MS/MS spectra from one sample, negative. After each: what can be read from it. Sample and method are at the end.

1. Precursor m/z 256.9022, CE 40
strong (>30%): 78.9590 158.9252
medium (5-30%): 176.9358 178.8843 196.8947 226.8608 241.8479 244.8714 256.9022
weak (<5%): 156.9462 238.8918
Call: Reads as inorganic or metal-containing ion. Confidence 0.80. Retention time: 723 s.

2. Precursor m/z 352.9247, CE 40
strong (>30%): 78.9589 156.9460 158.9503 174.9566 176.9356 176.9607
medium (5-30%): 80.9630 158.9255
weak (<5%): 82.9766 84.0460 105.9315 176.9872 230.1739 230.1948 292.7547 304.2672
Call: Reads as inorganic or metal-containing ion. Confidence 0.80. Retention time: 723 s.

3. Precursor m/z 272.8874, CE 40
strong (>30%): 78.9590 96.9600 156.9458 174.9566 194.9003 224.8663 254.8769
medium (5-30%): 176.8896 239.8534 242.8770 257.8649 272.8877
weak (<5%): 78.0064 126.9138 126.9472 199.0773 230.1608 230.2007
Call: Reads as inorganic or metal-containing ion. Confidence 0.80. Retention time: 723 s.

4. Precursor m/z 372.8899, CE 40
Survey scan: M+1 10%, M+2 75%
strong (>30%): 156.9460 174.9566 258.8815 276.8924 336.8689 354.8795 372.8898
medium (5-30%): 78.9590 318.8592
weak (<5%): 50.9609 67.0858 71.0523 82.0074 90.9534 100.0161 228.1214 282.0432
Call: Reads as inorganic or metal-containing ion. Confidence 0.80. Retention time: 724 s.

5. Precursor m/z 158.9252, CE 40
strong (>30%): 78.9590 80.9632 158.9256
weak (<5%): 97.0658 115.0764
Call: Reads as inorganic or metal-containing ion. Confidence 0.80. The spectrum may be mixed. Retention time: 724 s.

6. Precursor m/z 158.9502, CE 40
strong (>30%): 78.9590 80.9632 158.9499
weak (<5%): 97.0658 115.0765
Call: Reads as inorganic or metal-containing ion. Confidence 0.80. The spectrum may be mixed. Retention time: 724 s.

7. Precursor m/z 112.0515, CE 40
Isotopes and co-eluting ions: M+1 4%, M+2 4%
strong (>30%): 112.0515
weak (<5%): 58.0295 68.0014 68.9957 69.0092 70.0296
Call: Ion formula C4H6N3O-; adduct and structure open. Confidence 0.99. Retention time: 725 s.
Annotated peaks: 58.0295 C2H4NO- (C2H2N2 lost); 68.0014 C2N2O-•; 69.0092 C2HN2O- (C2H5N lost); 70.0296 C3H4NO- (CH2N2 lost); 112.0515 precursor

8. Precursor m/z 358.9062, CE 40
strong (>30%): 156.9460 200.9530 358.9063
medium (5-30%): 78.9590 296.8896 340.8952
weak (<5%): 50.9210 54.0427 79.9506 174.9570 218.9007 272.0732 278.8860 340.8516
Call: Reads as inorganic or metal-containing ion. Confidence 0.80. Retention time: 725 s.

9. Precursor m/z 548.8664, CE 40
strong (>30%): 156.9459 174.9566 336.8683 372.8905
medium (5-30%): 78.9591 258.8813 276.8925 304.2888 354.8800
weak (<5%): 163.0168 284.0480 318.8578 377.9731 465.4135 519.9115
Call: Reads as inorganic or metal-containing ion. Confidence 0.80. Retention time: 726 s.

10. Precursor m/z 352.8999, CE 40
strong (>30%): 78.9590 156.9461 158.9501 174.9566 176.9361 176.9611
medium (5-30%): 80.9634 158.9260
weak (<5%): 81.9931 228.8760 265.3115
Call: Reads as inorganic or metal-containing ion. Confidence 0.80. The spectrum may be mixed. Retention time: 726 s.

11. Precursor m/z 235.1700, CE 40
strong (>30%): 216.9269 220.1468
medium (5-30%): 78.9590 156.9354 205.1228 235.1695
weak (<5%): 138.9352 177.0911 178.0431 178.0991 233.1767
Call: C15H23O2-; most likely C15H24O2 as [M-H]-. No structure assigned. The spectrum may be mixed. Retention time: 726 s.

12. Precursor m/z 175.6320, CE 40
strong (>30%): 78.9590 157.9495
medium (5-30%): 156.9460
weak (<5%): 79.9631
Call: Reads as inorganic or metal-containing ion. Confidence 0.80. The spectrum may be mixed. Retention time: 727 s.

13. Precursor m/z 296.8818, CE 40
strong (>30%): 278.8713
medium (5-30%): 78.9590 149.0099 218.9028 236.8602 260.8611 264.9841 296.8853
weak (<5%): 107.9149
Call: Reads as inorganic or metal-containing ion. Confidence 0.80. Retention time: 727 s.

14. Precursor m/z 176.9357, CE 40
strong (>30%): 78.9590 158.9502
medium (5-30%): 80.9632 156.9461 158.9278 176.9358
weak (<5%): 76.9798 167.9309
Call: Reads as inorganic or metal-containing ion. Confidence 0.80. The spectrum may be mixed. Retention time: 727 s.

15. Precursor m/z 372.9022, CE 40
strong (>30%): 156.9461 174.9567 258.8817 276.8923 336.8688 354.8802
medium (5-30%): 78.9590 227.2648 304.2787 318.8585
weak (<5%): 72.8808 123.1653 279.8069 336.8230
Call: Reads as inorganic or metal-containing ion. Confidence 0.80. The spectrum may be mixed. Retention time: 727 s.

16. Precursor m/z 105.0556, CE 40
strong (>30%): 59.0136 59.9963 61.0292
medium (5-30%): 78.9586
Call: [M-H]- of C4H10O3; a weak lead is Diethylene glycol, OCCOCCO or something close to it. Likely class: Organooxygen compounds. Confidence 0.51. Retention time: 728 s.
Annotated peaks: 59.0136 C2H3O2- (C2H6O lost); 61.0292 C2H5O2- (C2H4O lost)
Possible structures for C4H10O3 [M-H]- (probability): Diethylene glycol, OCCOCCO: 0.50; not listed: 0.50

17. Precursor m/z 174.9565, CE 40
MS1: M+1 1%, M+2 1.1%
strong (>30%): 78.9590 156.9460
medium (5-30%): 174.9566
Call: [M-H]- of CH6O6P2, probably Medronic acid, O=P(O)(O)CP(=O)(O)O. Likely class: Organic phosphonic acids and derivatives. Confidence 0.81. Retention time: 728 s.
Annotated peaks: 78.9590 O3P- metaphosphate; 156.9460 CH3O5P2- (H2O lost); 174.9566 precursor
Possible structures for CH6O6P2 [M-H]- (probability): Medronic acid, O=P(O)(O)CP(=O)(O)O: 0.81; not listed: 0.19

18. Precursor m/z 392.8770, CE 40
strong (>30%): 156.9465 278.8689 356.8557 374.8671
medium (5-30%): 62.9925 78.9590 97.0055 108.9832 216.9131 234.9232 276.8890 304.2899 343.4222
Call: Reads as inorganic or metal-containing ion. Confidence 0.80. Retention time: 728 s.

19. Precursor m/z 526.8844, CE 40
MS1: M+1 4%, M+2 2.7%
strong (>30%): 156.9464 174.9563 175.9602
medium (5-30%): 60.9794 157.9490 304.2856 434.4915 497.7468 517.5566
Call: Reads as inorganic or metal-containing ion. Confidence 0.80. Retention time: 728 s.

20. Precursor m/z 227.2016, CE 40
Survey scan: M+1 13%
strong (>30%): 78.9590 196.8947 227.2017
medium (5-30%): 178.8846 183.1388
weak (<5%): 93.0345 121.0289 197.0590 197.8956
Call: Tentative composition C14H27O2-. Some main peaks are unassigned, so the spectrum may be mixed. Retention time: 728 s.

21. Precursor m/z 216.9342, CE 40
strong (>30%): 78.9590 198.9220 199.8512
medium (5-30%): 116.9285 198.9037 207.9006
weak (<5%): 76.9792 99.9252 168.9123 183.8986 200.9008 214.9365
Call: Reads as inorganic or metal-containing ion. Confidence 0.80. The spectrum may be mixed. Retention time: 729 s.

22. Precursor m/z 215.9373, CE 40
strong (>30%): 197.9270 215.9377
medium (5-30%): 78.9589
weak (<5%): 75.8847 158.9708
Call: Reads as inorganic or metal-containing ion. Confidence 0.65. Retention time: 729 s.

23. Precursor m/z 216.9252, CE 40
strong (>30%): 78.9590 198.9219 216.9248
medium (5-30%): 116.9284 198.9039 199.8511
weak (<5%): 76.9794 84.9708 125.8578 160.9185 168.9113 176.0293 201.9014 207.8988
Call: Reads as inorganic or metal-containing ion. Confidence 0.80. The spectrum may be mixed. Retention time: 729 s.

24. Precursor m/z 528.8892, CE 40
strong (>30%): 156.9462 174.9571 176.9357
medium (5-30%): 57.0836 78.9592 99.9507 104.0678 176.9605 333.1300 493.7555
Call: Reads as inorganic or metal-containing ion. Confidence 0.80. Retention time: 729 s.

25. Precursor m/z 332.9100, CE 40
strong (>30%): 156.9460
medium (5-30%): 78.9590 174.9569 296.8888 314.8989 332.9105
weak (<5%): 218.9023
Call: Reads as inorganic or metal-containing ion. Confidence 0.80. Retention time: 730 s.

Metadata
Mass spectrometer: Thermo Q Exactive HF-X Orbitrap
Run type: pooled QC
Method: data-dependent MS/MS, negative mode
Sample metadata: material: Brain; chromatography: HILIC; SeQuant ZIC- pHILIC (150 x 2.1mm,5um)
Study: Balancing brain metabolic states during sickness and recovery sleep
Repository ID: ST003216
